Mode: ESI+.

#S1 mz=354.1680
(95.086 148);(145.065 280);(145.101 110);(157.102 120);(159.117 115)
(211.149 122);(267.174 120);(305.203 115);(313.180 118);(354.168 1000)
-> Small ions: 159.117 C12H15+, 157.102 C12H13+, 145.101 C11H13+, 95.086 C7H11+. Ranked ion formulas (unconfirmed): C14H29NO7P+, score 0.20. RT = 4.0 min

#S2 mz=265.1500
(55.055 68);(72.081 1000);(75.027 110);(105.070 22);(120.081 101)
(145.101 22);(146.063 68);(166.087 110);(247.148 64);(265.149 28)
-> Small ions: 120.081 C8H10N+, 72.081 C4H10N+, 55.055 C4H7+. RT = 2.8 min

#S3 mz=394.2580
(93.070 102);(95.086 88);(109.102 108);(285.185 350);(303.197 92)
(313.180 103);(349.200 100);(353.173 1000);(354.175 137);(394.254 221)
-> The ion is C22H36NO5+. A better scan would help confirm this. Much of the strong signal is not assigned to this ion. RT = 4.9 min

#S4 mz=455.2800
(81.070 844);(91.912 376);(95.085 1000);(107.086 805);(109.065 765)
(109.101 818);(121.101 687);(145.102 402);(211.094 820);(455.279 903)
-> Ion formula probably C28H39O5+. Confidence 0.55. RT = 4.6 min.
Fragment ions: 81.070 C6H9+; 95.085 C7H11+; 107.086 C8H11+; 109.065 C7H9O+; 109.101 C8H13+; 121.101 C9H13+; 145.102 C11H13+; 455.279 C28H39O5+ precursor

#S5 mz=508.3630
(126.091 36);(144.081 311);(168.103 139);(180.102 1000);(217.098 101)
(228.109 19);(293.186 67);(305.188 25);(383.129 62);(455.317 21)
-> Small ions: 168.103 C9H14NO2+, 144.081 C10H10N+. RT = 3.8 min

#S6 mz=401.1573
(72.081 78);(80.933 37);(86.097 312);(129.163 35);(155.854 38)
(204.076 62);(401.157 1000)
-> Small ions: 86.097 C5H12N+, 72.081 C4H10N+. RT = 3.1 min

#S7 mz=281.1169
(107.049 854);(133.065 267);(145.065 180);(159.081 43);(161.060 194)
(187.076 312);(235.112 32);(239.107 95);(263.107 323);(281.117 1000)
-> The ion is C18H17O3+. Confidence 1.00. RT = 3.3 min.
Fragment ions: 107.049 C7H7O+ loss of C11H10O2; 133.065 C9H9O+ loss of C9H8O2; 145.065 C10H9O+ loss of C8H8O2; 159.081 C11H11O+ loss of C7H6O2; 161.060 C10H9O2+ loss of C8H8O; 187.076 C12H11O2+ loss of C6H6O; 239.107 C16H15O2+ loss of C2H2O; 263.107 C18H15O2+ loss of H2O; 281.117 C18H17O3+ precursor
Ranked candidates: 0.24 Enterolactone, O=C1OCC(Cc2cccc(O)c2)C1Cc1cccc(O)c1 as [M+H-H2O]+; 0.09 O=CC(=Cc1ccc(O)cc1)CC=Cc1ccc(O)cc1 as [M+H]+; 0.67 something else

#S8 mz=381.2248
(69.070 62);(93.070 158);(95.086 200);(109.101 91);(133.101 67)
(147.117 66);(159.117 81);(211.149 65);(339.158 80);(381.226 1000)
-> Ion formula probably C19H34NaO6+. Another ion of the same compound would help confirm this. Confidence 0.67. RT = 4.8 min.
Fragment ions: 69.070 C5H9+; 93.070 C7H9+; 95.086 C7H11+; 109.101 C8H13+; 133.101 C10H13+; 147.117 C11H15+; 159.117 C12H15+; 211.149 C16H19+ loss of C3H15NaO6; 381.226 C19H34NaO6+ precursor

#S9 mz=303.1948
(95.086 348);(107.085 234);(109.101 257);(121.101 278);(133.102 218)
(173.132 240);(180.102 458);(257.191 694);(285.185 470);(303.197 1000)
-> Ion formula probably C19H27O3+. A better scan would help confirm this. Confidence 0.80. RT = 4.7 min.
Fragment ions: 95.086 C7H11+; 107.085 C8H11+ loss of C11H16O3; 109.101 C8H13+ loss of C11H14O3; 121.101 C9H13+ loss of C10H14O3; 133.102 C10H13+ loss of C9H14O3; 173.132 C13H17+ loss of C6H10O3; 257.191 C18H25O+ loss of CH2O2; 285.185 C19H25O2+ loss of H2O; 303.197 C19H27O3+ precursor

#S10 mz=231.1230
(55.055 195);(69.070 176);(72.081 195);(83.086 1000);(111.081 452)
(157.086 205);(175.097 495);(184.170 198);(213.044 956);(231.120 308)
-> Likely formula C11H18O5 ([M+H]+, ion C11H19O5+). Confidence 0.80. RT = 2.7 min.
Fragment ions: 55.055 C4H7+ loss of C7H12O5; 69.070 C5H9+ loss of C6H10O5; 83.086 C6H11+ loss of C5H8O5; 111.081 C7H11O+ loss of C4H8O4; 157.086 C8H13O3+ loss of C3H6O2; 175.097 C8H15O4+ loss of C3H4O
Ranked candidates for C11H18O5 [M+H]+: 0.29 8-(oxiran-2-ylmethoxy)-8-oxooctanoic acid, O=C(O)CCCCCCC(=O)OCC1CO1; 0.71 something else

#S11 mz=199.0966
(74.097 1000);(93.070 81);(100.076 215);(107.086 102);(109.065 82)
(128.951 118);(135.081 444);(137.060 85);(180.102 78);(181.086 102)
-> Likely formula C10H14O4 ([M+H]+, ion C10H15O4+). Much of the strong signal is not assigned to this ion. RT = 1.3 min

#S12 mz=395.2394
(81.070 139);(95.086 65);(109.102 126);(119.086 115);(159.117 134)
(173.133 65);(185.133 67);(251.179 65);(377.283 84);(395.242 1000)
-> Likely formula C20H36O6 ([M+Na]+, ion C20H36NaO6+). Confidence 0.81. RT = 4.0 min.
Fragment ions: 81.070 C6H9+; 95.086 C7H11+; 109.102 C8H13+; 119.086 C9H11+; 159.117 C12H15+; 173.133 C13H17+; 185.133 C14H17+; 251.179 C19H23+ loss of CH13NaO6; 395.242 C20H36NaO6+ precursor

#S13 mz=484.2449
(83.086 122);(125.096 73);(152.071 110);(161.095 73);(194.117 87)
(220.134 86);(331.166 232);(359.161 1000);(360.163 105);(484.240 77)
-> Likely formula C26H33N3O6 ([M+H]+, ion C26H34N3O6+). Confidence 0.77. RT = 4.1 min.
Fragment ions: 83.086 C6H11+; 125.096 C8H13O+; 152.071 C8H10NO2+; 194.117 C11H16NO2+; 220.134 C13H18NO2+; 331.166 C18H23N2O4+ loss of C8H11NO2; 359.161 C19H23N2O5+ loss of C7H11NO; 484.240 C26H34N3O6+ precursor

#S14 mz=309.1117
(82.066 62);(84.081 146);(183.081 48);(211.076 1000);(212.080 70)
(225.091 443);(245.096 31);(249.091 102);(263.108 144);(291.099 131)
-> Neutral losses: C2H4O2 to 249.091. Small ions: 84.081 C5H10N+, 82.066 C5H8N+. Ranked ion formulas (unconfirmed): C11H21N2O6S+, score 0.25. RT = 2.8 min

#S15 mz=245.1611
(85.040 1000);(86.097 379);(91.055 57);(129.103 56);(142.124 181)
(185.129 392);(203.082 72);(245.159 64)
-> Ion formula probably C10H21N4O3+. Confidence 0.62. RT = 1.9 min.
Fragment ions: 85.040 C3H5N2O+ loss of C7H16N2O2; 86.097 C5H12N+ loss of C5H9N3O3; 91.055 C7H7+ loss of C3H14N4O3; 129.103 C6H13N2O+ loss of C4H8N2O2; 142.124 C8H16NO+ loss of C2H5N3O2; 185.129 C9H17N2O2+ loss of CH4N2O; 245.159 C10H21N4O3+ precursor

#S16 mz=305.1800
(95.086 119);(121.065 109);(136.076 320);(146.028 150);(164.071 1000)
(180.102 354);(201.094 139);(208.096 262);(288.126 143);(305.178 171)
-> Small ions: 95.086 C7H11+. RT = 2.9 min

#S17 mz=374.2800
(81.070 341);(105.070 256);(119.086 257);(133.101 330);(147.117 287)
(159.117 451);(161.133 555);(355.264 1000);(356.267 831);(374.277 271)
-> Small ions: 161.133 C12H17+, 159.117 C12H15+, 147.117 C11H15+, 133.101 C10H13+, 119.086 C9H11+, 105.070 C8H9+, 81.070 C6H9+. RT = 4.5 min

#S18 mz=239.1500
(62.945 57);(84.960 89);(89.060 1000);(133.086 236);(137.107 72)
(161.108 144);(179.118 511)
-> [M+H]+ of C10H22O6; a weak lead is pentaethylene glycol, OCCOCCOCCOCCOCCO or something close to it. A better scan would help confirm this. Confidence 0.59. RT = 0.8 min.
Fragment ions: 89.060 C4H9O2+ loss of C6H14O4; 133.086 C6H13O3+ loss of C4H10O3
Ranked candidates for C10H22O6 [M+H]+: 0.35 pentaethylene glycol, OCCOCCOCCOCCOCCO; 0.65 something else

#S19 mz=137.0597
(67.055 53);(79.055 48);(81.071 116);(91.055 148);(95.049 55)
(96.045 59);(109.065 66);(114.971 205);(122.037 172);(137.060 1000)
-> The ion is C8H9O2+. Confidence 1.00. RT = 1.5 min.
Fragment ions: 67.055 C5H7+ loss of C3H2O2; 79.055 C6H7+ loss of C2H2O2; 81.071 C6H9+ loss of C2O2; 91.055 C7H7+ loss of CH2O2; 95.049 C6H7O+ loss of C2H2O; 109.065 C7H9O+ loss of CO; 122.037 C7H6O2+•; 137.060 C8H9O2+ precursor

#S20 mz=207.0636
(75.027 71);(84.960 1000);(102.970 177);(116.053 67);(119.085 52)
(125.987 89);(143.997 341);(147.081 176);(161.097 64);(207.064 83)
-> The ion is C9H12NaO4+. Another ion of the same compound would help confirm this. Much of the strong signal is not assigned to this ion. RT = 2.2 min

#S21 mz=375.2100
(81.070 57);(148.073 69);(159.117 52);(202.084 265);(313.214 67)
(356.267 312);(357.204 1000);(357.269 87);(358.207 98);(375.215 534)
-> Small ions: 159.117 C12H15+, 81.070 C6H9+. RT = 4.3 min

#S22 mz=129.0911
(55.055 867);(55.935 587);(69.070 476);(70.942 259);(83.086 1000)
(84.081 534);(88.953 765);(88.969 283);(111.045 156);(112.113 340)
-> Neutral losses: CH2O2 to 83.086, C2H4O2 to 69.070. Small ions: 84.081 C5H10N+, 83.086 C6H11+, 69.070 C5H9+, 55.055 C4H7+. RT = 2.7 min

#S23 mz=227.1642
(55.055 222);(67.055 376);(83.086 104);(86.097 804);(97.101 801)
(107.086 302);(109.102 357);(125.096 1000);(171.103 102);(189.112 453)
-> Small ions: 125.096 C8H13O+, 109.102 C8H13+, 107.086 C8H11+, 97.101 C7H13+, 83.086 C6H11+, 67.055 C5H7+, 55.055 C4H7+. RT = 3.0 min

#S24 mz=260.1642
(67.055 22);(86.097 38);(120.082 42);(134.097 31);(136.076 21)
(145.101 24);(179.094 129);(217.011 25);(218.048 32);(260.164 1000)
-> Ion formula probably C16H22NO2+. Confidence 0.86. RT = 2.9 min.
Fragment ions: 67.055 C5H7+ loss of C11H15NO2; 86.097 C5H12N+ loss of C11H10O2; 120.082 C8H10N+ loss of C8H12O2; 134.097 C9H12N+ loss of C7H10O2; 136.076 C8H10NO+ loss of C8H12O; 145.101 C11H13+ loss of C5H9NO2; 179.094 C10H13NO2+•; 260.164 C16H22NO2+ precursor

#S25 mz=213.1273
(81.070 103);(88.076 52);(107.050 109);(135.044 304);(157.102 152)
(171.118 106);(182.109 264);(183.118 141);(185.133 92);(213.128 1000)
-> The ion is C15H17O+. Confidence 1.00. RT = 4.6 min.
Fragment ions: 81.070 C6H9+ loss of C9H8O; 107.050 C7H7O+ loss of C8H10; 157.102 C12H13+ loss of C3H4O; 171.118 C13H15+ loss of C2H2O; 182.109 C14H14+•; 183.118 C14H15+ loss of CH2O; 185.133 C14H17+ loss of CO; 213.128 C15H17O+ precursor
Ranked candidates for C15H18O2 [M+H-H2O]+: 0.15 Dehydrocostus lactone, C=C1C(=O)OC2C1CCC(=C)C1CCC(=C)C12; 0.85 something else

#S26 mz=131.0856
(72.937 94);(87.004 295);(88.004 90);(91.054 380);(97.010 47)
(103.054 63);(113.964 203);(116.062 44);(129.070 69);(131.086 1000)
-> Ion formula probably C10H11+. RT = 4.5 min

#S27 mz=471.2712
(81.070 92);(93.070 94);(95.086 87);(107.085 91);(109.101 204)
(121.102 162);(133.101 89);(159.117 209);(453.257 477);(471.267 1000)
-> Small ions: 159.117 C12H15+, 133.101 C10H13+, 121.102 C9H13+, 109.101 C8H13+, 107.085 C8H11+, 95.086 C7H11+, 93.070 C7H9+, 81.070 C6H9+. RT = 4.3 min

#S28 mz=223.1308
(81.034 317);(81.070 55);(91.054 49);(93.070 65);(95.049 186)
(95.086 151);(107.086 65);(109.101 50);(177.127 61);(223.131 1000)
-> Small ions: 109.101 C8H13+, 95.086 C7H11+, 81.070 C6H9+. RT = 4.3 min

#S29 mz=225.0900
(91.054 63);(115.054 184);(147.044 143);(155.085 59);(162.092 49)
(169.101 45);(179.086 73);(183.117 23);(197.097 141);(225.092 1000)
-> Likely formula C15H12O2 ([M+H]+, ion C15H13O2+). Confidence 0.74. RT = 3.4 min.
Fragment ions: 91.054 C7H7+ loss of C8H6O2; 115.054 C9H7+ loss of C6H6O2; 147.044 C9H7O2+ loss of C6H6; 155.085 C12H11+ loss of C3H2O2; 169.101 C13H13+ loss of C2O2; 179.086 C14H11+ loss of CH2O2; 197.097 C14H13O+ loss of CO; 225.092 C15H13O2+ precursor
Ranked candidates for C15H12O2 [M+H]+: 0.10 3-phenyl-4H-chromen-7-ol, Oc1ccc2c(c1)OC=C(c1ccccc1)C2; 0.04 2-phenyl-2H-chromen-7-ol, Oc1ccc2c(c1)OC(c1ccccc1)C=C2 (in silico); 0.86 something else

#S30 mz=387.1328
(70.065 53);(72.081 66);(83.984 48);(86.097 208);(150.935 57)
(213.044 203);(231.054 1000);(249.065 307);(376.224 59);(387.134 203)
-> Small ions: 86.097 C5H12N+, 72.081 C4H10N+, 70.065 C4H8N+. Ranked ion formulas (unconfirmed): C15H23N4O6S+, score 0.20. RT = 2.7 min

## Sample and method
Organism: Rattus norvegicus
Mass spectrometer: Q Exactive
Preparation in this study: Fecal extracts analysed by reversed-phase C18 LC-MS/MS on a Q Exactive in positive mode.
Material: feces
Setting: normal light-dark cycle
Treatment: prebiotic diet
Data set: ONR Primary - Rat - fecal
